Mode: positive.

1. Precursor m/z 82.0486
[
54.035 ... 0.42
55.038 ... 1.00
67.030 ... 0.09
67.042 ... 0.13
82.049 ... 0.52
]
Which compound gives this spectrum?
Neutral losses: HCN to 55.038. No formula scored well. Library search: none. Retention time: 11.7 min.

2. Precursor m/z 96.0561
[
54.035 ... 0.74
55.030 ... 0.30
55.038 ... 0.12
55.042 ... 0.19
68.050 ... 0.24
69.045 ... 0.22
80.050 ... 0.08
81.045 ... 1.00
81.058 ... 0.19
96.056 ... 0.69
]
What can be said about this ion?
Ion formula probably C4H6N3+. Retention time: 11.7 min.

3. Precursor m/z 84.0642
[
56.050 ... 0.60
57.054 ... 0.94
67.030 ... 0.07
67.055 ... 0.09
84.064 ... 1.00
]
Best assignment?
Neutral losses: HCN to 57.054. No formula scored well. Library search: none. Retention time: 11.7 min.

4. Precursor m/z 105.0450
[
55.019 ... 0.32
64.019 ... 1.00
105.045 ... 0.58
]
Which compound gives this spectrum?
Ion formula probably C6H5N2+. This scan alone may not settle the call. Retention time: 11.7 min.
Peak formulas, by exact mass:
- 64.019 = C4H2N+
- 105.045 = C6H5N2+ (precursor)

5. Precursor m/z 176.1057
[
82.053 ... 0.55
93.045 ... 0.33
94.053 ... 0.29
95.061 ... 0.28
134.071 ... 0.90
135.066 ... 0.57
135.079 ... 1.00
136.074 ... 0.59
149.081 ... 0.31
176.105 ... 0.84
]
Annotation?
No formula scored well. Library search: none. Retention time: 11.8 min.

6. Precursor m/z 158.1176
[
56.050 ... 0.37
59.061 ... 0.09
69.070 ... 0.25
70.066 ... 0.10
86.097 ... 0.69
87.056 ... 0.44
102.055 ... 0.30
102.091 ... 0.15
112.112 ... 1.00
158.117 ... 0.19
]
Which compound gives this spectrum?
Ion C8H16NO2+, likely [M+H]+ of C8H15NO2; structure open. Retention time: 11.8 min.
Ranked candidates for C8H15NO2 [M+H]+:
- 2-(ethenylamino)-4-methylpentanoic acid, C=CNC(CC(C)C)C(=O)O: 0.13
- 2-methyl-4-(2-methylpropyl)-1,3-oxazolidin-5-one, CC(C)CC1NC(C)OC1=O: 0.04
- something else: 0.83
Peak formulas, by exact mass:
- 56.050 = C3H6N+
- 69.070 = C5H9+
- 70.066 = C4H8N+
- 86.097 = C5H12N+
- 102.055 = C4H8NO2+
- 102.091 = C5H12NO+
- 112.112 = C7H14N+
- 158.117 = C8H16NO2+ (precursor)

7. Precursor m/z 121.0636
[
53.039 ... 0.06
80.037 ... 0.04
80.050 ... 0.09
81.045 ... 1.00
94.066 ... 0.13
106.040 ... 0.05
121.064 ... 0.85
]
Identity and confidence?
Fragments with one fitting formula: 81.045 C4H5N2+, 80.050 C5H6N+, 53.039 C4H5+. No formula scored well. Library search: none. Retention time: 11.8 min.

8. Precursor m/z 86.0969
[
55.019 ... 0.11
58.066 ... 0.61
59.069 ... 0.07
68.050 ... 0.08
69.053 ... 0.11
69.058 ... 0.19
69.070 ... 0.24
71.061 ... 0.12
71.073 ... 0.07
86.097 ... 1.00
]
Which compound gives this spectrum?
Ion C5H12N+, likely [M+H]+ of C5H11N; structure open. Class: Organonitrogen compounds. Retention time: 11.8 min.
Peak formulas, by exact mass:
- 58.066 = C3H8N+
- 69.070 = C5H9+
- 86.097 = C5H12N+ (precursor)

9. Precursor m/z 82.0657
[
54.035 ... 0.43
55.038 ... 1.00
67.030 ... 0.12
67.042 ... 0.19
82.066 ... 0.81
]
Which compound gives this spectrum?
Ion C5H8N+, likely [M+H]+ of C5H7N; structure open. Retention time: 11.8 min.

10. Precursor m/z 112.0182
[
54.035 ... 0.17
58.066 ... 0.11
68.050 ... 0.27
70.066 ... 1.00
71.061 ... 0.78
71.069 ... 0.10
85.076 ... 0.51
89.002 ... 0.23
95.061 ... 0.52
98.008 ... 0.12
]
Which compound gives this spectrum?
No formula scored well. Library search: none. Retention time: 11.8 min.

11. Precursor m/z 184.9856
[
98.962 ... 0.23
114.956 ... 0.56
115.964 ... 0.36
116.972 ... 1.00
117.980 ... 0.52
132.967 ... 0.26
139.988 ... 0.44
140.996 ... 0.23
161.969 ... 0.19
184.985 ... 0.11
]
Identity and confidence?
Likely inorganic or metal-containing ion. Retention time: 11.8 min.

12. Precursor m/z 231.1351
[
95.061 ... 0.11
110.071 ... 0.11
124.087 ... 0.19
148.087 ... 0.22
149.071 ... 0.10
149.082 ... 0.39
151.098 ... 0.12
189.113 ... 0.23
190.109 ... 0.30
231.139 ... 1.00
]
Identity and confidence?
Formula candidates: C11H15N6+ (100% of fragment height). If C11H15N6+: main product ions: 190.109 C9H12N5+, 189.113 C10H13N4+, 151.098 C7H11N4+, 149.082 C7H9N4+, 148.087 C8H10N3+, 124.087 C6H10N3+, 110.071 C5H8N3+, 95.061 C5H7N2+. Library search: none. Retention time: 11.9 min.

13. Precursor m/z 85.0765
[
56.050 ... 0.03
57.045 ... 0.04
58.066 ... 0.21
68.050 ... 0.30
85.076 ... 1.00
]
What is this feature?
Ion C4H9N2+, likely [M+H]+ of C4H8N2; structure open. Retention time: 11.9 min.
Ranked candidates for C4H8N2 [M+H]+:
- 4-aminobutanenitrile, N#CCCCN: 0.11
- 2-methylpropane-1,3-diimine, CC(C=N)C=N: 0.04
- something else: 0.85
Peak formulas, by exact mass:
- 56.050 = C3H6N+
- 57.045 = C2H5N2+
- 58.066 = C3H8N+
- 68.050 = C4H6N+
- 85.076 = C4H9N2+ (precursor)

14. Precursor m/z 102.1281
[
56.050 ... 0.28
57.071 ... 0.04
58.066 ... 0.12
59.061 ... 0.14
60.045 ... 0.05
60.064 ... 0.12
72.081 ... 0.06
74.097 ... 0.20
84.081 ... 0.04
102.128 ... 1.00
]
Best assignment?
Ion formula C6H16N+; adduct and structure open. Retention time: 11.9 min.

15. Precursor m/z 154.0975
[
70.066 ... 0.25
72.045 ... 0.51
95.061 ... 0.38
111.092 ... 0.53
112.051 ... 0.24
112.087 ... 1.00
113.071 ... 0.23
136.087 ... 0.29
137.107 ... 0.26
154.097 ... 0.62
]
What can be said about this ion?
Ion C7H12N3O+, likely [M+H]+ of C7H11N3O; structure open. Retention time: 11.9 min.
Ranked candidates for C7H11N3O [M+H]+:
- N-Acetylhistamine, CC(=O)NCCc1c[nH]cn1: 0.37
- something else: 0.63
Peak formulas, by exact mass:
- 70.066 = C4H8N+
- 72.045 = C3H6NO+
- 95.061 = C5H7N2+
- 111.092 = C6H11N2+
- 112.051 = C4H6N3O+
- 112.087 = C5H10N3+
- 113.071 = C5H9N2O+
- 136.087 = C7H10N3+
- 154.097 = C7H12N3O+ (precursor)

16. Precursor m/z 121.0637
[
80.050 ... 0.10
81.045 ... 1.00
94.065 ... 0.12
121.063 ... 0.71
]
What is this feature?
Fragments with one fitting formula: 81.045 C4H5N2+, 80.050 C5H6N+. No formula scored well. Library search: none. Retention time: 12.0 min.

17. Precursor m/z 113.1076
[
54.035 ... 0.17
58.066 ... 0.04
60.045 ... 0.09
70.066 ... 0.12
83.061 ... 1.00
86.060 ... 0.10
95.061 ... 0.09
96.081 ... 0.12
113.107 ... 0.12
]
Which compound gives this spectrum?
Ion C6H13N2+, likely [M+H]+ of C6H12N2; structure open. Retention time: 12.0 min.
Peak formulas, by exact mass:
- 54.035 = C3H4N+
- 58.066 = C3H8N+
- 70.066 = C4H8N+
- 83.061 = C4H7N2+
- 96.081 = C6H10N+
- 113.107 = C6H13N2+ (precursor)

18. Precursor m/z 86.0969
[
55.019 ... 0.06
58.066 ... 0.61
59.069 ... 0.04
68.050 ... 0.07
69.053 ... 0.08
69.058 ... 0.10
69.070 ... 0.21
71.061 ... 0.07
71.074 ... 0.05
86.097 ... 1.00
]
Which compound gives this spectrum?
Ion C5H12N+, likely [M+H]+ of C5H11N; structure open. Retention time: 12.0 min.
Peak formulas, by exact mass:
- 58.066 = C3H8N+
- 69.070 = C5H9+
- 86.097 = C5H12N+ (precursor)

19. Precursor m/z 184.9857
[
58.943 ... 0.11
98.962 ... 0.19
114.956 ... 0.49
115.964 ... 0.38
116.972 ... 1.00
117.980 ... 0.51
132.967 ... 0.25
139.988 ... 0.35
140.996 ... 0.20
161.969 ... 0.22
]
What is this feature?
Likely inorganic or metal-containing ion. Retention time: 12.0 min.

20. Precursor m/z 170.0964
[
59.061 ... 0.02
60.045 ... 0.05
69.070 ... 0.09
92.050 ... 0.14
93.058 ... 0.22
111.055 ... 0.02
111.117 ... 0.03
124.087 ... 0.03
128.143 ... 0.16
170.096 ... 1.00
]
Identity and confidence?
Ion formula C12H12N+; adduct and structure open. Retention time: 12.1 min.

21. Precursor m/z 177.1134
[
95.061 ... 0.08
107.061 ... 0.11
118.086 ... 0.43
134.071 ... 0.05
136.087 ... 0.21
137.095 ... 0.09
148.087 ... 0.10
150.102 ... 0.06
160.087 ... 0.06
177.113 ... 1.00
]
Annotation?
Ion formula C9H13N4+; adduct and structure open. Retention time: 12.1 min.
Peak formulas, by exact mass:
- 95.061 = C5H7N2+
- 107.061 = C6H7N2+
- 134.071 = C7H8N3+
- 136.087 = C7H10N3+
- 137.095 = C7H11N3+•
- 148.087 = C8H10N3+
- 150.102 = C8H12N3+
- 160.087 = C9H10N3+
- 177.113 = C9H13N4+ (precursor)

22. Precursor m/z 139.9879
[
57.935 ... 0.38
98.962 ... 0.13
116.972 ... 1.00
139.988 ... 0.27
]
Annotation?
Likely inorganic or metal-containing ion. Retention time: 12.1 min.

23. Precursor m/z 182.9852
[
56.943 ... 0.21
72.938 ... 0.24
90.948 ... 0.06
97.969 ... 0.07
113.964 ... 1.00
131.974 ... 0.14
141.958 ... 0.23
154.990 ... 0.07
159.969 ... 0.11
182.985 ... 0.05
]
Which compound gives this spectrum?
Likely inorganic or metal-containing ion. Retention time: 12.2 min.

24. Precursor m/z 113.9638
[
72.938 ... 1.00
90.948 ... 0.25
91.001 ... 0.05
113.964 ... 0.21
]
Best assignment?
Likely iron adduct ion: FeC2H4NO+. Retention time: 12.2 min.

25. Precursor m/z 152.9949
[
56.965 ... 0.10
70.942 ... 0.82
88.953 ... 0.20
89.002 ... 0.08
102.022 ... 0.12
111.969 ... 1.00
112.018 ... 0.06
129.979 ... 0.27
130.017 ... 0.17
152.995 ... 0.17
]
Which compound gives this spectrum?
Likely inorganic or metal-containing ion. Retention time: 12.2 min.

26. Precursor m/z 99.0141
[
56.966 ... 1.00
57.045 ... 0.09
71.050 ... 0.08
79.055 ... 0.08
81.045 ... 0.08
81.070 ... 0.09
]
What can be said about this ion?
No formula scored well. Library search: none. Retention time: 12.3 min.

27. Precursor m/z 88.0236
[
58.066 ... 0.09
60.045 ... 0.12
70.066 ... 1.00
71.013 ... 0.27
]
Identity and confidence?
No formula scored well. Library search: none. Retention time: 12.3 min.

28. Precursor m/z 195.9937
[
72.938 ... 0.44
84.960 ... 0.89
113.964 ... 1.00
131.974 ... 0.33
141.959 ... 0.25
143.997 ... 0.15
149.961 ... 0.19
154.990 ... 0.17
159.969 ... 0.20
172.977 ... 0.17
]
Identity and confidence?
Likely inorganic or metal-containing ion. Retention time: 12.3 min.

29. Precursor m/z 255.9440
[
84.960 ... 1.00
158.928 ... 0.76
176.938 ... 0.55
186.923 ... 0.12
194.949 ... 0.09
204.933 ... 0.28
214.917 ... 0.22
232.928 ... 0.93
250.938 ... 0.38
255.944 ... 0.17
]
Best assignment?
Likely inorganic or metal-containing ion. Retention time: 12.3 min.

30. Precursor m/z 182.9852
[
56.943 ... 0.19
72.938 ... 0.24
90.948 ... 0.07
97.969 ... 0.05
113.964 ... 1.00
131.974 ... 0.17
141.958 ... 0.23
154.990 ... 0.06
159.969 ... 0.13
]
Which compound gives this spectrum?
Likely inorganic or metal-containing ion. Retention time: 12.4 min.

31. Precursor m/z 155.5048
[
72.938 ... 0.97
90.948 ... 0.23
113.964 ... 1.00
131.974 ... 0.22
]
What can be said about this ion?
Likely inorganic or metal-containing ion. Retention time: 12.4 min.

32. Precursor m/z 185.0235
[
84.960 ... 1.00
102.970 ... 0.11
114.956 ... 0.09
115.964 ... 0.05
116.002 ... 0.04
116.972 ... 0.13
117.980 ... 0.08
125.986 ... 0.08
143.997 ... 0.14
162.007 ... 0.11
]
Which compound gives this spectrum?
Likely calcium adduct ion: CaC5H9N2O3+. Retention time: 12.4 min.

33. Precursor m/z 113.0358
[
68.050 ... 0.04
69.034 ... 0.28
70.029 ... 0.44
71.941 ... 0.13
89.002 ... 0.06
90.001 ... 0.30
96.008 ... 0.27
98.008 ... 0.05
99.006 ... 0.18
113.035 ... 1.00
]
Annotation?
Ion C4H5N2O2+, likely [M+H]+ of C4H4N2O2; structure open. Retention time: 12.4 min.

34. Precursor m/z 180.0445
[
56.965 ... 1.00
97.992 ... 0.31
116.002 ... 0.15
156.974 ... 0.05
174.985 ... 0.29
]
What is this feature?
Likely calcium adduct ion: CaC6H10N3O+. Retention time: 12.4 min.

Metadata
Instrument: Q Exactive Plus
Preparation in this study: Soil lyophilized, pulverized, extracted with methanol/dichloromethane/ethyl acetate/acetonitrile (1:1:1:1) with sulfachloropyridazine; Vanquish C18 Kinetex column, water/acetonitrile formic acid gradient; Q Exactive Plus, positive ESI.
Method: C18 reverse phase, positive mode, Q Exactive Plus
Material: backyard soil
State: OK
Setting: city: Binger
Extract: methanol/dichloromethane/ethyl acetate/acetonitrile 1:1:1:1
Project: Universtiy of Oklahoma USA soils 2019
Keywords: soil, citizen science
